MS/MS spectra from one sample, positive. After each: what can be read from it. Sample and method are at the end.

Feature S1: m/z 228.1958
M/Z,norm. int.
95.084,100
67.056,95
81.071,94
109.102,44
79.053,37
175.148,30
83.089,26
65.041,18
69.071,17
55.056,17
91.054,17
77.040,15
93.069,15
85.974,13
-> Composition C13H26NO2+; not identified further. A better scan would help confirm this. RT = 305 s

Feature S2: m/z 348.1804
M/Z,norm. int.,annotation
107.049,100,C7H7O+
163.077,49,
181.086,33,C10H13O3+
133.066,23,C9H9O+
145.063,13,
119.078,10,
155.102,5,
105.069,5,C8H9+
81.077,5,
91.058,4,
77.041,4,
253.124,4,C17H17O2+
-> C19H26NO5+; most likely C19H22O5 as [M+NH4]+. No structure assigned. A better scan would help confirm this. RT = 273 s.
Candidates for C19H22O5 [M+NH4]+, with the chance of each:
- OCC(O)COc1ccc(Cc2ccc(OCC3CO3)cc2)cc1: 0.17
- something else: 0.83

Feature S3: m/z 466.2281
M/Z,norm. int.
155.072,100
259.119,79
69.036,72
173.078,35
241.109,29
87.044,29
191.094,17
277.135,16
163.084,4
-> Composition C20H36NO11+; not identified further. A better scan would help confirm this. RT = 256 s

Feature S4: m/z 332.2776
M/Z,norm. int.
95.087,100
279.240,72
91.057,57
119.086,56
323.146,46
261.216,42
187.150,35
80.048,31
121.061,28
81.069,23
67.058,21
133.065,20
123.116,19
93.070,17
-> Tentative composition C18H38NO4+. A better scan would help confirm this. RT = 293 s

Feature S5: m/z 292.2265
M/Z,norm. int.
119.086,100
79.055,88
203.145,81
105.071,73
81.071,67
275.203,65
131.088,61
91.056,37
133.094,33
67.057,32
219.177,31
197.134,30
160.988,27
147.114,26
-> Composition C18H30NO2+; not identified further. RT = 278 s

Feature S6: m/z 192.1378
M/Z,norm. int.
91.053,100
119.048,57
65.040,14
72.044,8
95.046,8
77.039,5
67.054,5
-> Composition C12H18NO+; not identified further. RT = 294 s

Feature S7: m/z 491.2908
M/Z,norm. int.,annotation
473.277,100,C30H37N2O3+
130.066,88,C9H8N+
455.262,64,
269.195,42,
324.196,29,C21H26NO2+
135.116,18,C10H15+
326.205,17,C25H26+•
133.099,15,
123.081,14,C8H11O+
455.281,14,
161.099,12,
158.076,12,
308.199,11,
132.079,11,
-> C30H39N2O4+; most likely C30H38N2O4 as [M+H]+. No structure assigned. A better scan would help confirm this. RT = 292 s

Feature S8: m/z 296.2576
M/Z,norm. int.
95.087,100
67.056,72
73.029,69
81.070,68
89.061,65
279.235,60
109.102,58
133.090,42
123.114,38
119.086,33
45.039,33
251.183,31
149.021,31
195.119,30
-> Composition C18H34NO2+; not identified further. Some main peaks are unassigned, so the spectrum may be mixed. RT = 297 s

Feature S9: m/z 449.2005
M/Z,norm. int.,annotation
69.034,100,C4H5O+
155.069,75,
449.203,71,C20H33O11+ (precursor)
191.090,46,C8H15O5+
87.044,45,C4H7O2+
277.136,34,
241.105,23,
105.050,21,
390.087,20,
86.096,9,
173.082,9,C8H13O4+
403.116,7,
46.070,5,
-> C20H33O11+; most likely C20H32O11 as [M+H]+. No structure assigned. A better scan would help confirm this. RT = 255 s.
Candidates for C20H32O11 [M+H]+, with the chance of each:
- CC(O)CC(=O)OC(C)CC(=O)OC(C)CC(=O)OC(C)CC(=O)OC(C)CC(=O)O: 0.47
- something else: 0.53

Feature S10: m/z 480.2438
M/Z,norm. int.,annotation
187.098,100,C12H13NO+•
101.061,42,C5H9O2+
69.035,29,
173.083,28,C11H11NO+•
463.209,8,
345.156,7,C16H25O8+
87.044,5,C4H7O2+
155.075,4,
-> Composition C21H38NO11+; not identified further. A better scan would help confirm this. RT = 278 s

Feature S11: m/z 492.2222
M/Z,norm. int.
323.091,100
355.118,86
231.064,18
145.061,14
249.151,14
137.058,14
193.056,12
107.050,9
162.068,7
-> C25H34NO9+; most likely C25H30O9 as [M+NH4]+. No structure assigned. Some main peaks are unassigned, so the spectrum may be mixed. RT = 286 s

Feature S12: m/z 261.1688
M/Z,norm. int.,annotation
99.045,100,C5H7O2+
55.020,12,
141.955,8,
147.042,6,
93.070,5,C7H9+
-> C13H25O5+; most likely C13H24O5 as [M+H]+. No structure assigned. RT = 296 s.
Candidates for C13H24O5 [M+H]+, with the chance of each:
- 2-[2-(2-butoxyethoxy)ethoxy]ethyl prop-2-enoate, C=CC(=O)OCCOCCOCCOCCCC: 0.46
- something else: 0.54

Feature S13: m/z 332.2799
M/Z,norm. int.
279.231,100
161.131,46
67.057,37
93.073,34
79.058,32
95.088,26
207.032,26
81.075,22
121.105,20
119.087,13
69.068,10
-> Tentative composition C18H38NO4+. RT = 300 s

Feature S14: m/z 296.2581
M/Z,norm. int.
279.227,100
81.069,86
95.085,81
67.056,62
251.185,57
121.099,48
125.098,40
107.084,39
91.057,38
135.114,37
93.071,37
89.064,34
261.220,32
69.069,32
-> Composition C18H34NO2+; not identified further. A better scan would help confirm this. Some main peaks are unassigned, so the spectrum may be mixed. RT = 301 s

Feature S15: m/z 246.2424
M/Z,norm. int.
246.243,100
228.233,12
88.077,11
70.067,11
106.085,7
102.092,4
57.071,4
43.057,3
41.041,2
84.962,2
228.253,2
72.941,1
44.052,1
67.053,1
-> Composition C14H32NO2+; not identified further. A better scan would help confirm this. RT = 290 s

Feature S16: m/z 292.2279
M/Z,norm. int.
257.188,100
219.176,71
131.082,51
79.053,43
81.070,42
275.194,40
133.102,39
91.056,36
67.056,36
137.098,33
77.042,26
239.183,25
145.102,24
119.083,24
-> Composition C18H30NO2+; not identified further. A better scan would help confirm this. RT = 274 s

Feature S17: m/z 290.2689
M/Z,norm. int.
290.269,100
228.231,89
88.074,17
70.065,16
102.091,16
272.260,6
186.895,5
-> Composition C16H36NO3+; not identified further. A better scan would help confirm this. RT = 291 s

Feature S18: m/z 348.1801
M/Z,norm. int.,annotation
133.065,100,C9H9O+
105.072,37,
163.076,26,C10H11O2+
107.051,22,
121.067,20,
145.064,17,C10H9O+
181.087,13,C10H13O3+
131.046,10,
91.055,10,C7H7+
79.056,9,
348.177,8,C19H26NO5+ (precursor)
207.110,7,
131.079,7,
109.070,6,
-> C19H26NO5+; most likely C19H22O5 as [M+NH4]+. No structure assigned. RT = 288 s.
Candidates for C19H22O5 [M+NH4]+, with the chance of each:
- OCC(O)COc1ccc(Cc2ccc(OCC3CO3)cc2)cc1: 0.18
- OCC(O)COc1ccccc1Cc1ccccc1OCC1CO1: 0.06
- OCC(O)COc1ccccc1Cc1ccc(OCC2CO2)cc1: 0.05
- something else: 0.71

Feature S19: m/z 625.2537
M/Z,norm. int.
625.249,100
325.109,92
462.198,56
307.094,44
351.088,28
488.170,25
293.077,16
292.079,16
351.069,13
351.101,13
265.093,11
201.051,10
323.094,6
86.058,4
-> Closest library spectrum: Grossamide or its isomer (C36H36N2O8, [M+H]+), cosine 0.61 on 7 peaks; too weak to name it. RT = 257 s

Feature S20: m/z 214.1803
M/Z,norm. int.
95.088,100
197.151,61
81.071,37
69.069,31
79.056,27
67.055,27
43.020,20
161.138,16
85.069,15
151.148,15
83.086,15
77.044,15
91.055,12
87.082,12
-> Composition C12H24NO2+; not identified further. A better scan would help confirm this. Some main peaks are unassigned, so the spectrum may be mixed. RT = 257 s

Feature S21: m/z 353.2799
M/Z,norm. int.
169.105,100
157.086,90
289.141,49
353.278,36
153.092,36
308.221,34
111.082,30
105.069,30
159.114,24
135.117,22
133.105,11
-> Tentative composition C20H37N2O3+. RT = 267 s

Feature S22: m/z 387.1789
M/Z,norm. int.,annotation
105.071,100,C8H9+
213.127,23,C15H17O+
121.066,22,C8H9O+
69.034,20,C4H5O+
137.057,19,
355.107,15,
329.148,15,
83.056,11,
181.054,11,
91.054,8,C7H7+
57.031,6,
134.104,5,
107.045,4,
100.113,4,
-> C22H27O6+; most likely C22H26O6 as [M+H]+. No structure assigned. RT = 309 s.
Candidates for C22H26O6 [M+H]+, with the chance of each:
- Cc1ccc(C2OC3COC(c4ccc(C)cc4)OC3C(C(O)CO)O2)cc1: 0.46
- Cc1ccc(C2OC3COC(c4ccccc4C)OC3C(C(O)CO)O2)cc1: 0.11
- Cc1cccc(C2OC3COC(c4cccc(C)c4)OC3C(C(O)CO)O2)c1: 0.06
- something else: 0.37

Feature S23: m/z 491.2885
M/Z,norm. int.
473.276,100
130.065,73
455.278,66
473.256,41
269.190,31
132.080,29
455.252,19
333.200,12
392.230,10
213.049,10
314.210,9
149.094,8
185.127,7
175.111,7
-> Tentative composition C30H39N2O4+. A better scan would help confirm this. RT = 293 s

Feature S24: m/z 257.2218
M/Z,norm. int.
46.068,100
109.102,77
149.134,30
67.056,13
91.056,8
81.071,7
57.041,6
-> Small ions: 109.102 C8H13+. RT = 256 s

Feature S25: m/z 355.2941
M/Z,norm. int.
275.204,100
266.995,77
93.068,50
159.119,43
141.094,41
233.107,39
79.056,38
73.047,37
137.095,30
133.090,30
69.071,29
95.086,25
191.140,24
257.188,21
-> Small ions: 95.086 C7H11+. RT = 281 s

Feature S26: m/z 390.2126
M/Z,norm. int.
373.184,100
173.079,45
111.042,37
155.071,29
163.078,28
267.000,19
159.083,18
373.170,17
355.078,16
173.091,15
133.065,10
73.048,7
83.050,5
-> Composition C18H32NO8+; not identified further. A better scan would help confirm this. RT = 283 s

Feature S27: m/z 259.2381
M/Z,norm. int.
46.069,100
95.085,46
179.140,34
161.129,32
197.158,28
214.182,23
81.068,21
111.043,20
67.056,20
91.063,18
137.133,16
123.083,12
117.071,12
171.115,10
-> Small ions: 137.133 C10H17+, 95.085 C7H11+. RT = 280 s

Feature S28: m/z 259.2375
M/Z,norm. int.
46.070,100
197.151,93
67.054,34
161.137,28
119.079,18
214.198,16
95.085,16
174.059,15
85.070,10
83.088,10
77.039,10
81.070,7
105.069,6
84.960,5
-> No annotation. RT = 278 s

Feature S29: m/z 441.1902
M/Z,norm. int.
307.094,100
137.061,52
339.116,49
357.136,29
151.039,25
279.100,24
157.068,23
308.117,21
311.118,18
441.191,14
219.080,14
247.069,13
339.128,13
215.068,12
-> Tentative composition C25H29O7+. A better scan would help confirm this. RT = 292 s

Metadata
MS platform: TripleTOF 5600
Run type: pooled QC
Method: positive mode, TripleTOF 5600
Project: Nitrogen deposition soil samples
Repository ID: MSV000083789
